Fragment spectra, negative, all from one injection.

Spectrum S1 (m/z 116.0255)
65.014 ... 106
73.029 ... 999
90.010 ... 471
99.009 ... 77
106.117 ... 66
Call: Ion formula probably C6H2N3-. Much of the strong signal is not assigned to this ion. The spectrum may be mixed. Retention time: 756 s. Collision energy 37.

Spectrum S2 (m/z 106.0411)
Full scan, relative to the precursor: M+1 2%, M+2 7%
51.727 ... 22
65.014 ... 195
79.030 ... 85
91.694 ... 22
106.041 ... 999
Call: Likely formula C5H5N3 ([M-H]-, ion C5H4N3-). Retention time: 758 s. Collision energy 37.
Annotated peaks: 106.041 precursor | 79.030 C4H3N2- (HCN lost) | 65.014 C3HN2- (C2H3N lost)

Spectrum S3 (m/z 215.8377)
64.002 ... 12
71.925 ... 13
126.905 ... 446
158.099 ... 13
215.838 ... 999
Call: Likely inorganic or metal-containing ion. Retention time: 759 s. Collision energy 37.

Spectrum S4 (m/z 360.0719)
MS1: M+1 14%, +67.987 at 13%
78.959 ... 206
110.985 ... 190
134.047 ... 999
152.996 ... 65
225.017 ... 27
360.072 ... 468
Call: Likely COP(=O)(O)OCC1OC(n2cnc3c(N)ncnc32)C(O)C1O (C11H16N5O7P, [M-H]-). Class: Purine nucleotides. Retention time: 760 s. Collision energy 37.
Annotated peaks: 360.072 precursor | 134.047 C5H4N5- deprotonated adenine | 110.985 CH4O4P- | 78.959 O3P- metaphosphate
Ranked candidates for C11H16N5O7P [M-H]-: COP(=O)(O)OCC1OC(n2cnc3c(N)ncnc32)C(O)C1O, p=72% | COP(=O)(O)OC1C(CO)OC(n2cnc3c(N)ncnc32)C1O, p=3% | other, p=25%

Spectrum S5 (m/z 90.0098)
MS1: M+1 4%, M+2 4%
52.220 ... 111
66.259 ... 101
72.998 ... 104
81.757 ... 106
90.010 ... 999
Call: Ion formula C4N3-; adduct and structure open. This ion alone may not settle the call. Retention time: 760 s. Collision energy 37.

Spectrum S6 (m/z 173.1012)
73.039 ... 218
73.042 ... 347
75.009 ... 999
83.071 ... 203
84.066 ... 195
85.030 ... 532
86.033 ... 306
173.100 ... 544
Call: Likely formula C8H15NO3 ([M-H]-, ion C8H14NO3-). The selected precursor is its M+1 isotope peak. Retention time: 760 s. Collision energy 37.

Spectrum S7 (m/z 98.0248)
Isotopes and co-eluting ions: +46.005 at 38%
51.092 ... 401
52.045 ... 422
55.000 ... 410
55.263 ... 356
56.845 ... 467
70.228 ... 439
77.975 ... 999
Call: Ion formula C4H4NO2-; adduct and structure open. Much of the strong signal is not assigned to this ion. Retention time: 761 s. Collision energy 37.

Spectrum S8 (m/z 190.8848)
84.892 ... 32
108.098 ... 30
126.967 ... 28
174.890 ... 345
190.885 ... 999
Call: Likely inorganic or metal-containing ion. Retention time: 766 s. Collision energy 37.

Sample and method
Organism or sample type: Mus musculus
Mass spectrometer: Thermo Q Exactive Plus Orbitrap
Study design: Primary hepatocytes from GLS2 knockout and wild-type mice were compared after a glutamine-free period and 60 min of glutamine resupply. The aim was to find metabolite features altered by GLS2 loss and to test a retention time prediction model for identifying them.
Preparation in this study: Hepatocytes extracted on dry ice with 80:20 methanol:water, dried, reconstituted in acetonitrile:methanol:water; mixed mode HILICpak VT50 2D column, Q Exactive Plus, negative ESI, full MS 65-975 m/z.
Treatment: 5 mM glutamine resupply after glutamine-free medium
Material: primary hepatocytes
Time: 60 min after glutamine
Genotype: GLS2 knockout
Dataset: GLS2KO vs WT mouse hepatocytes
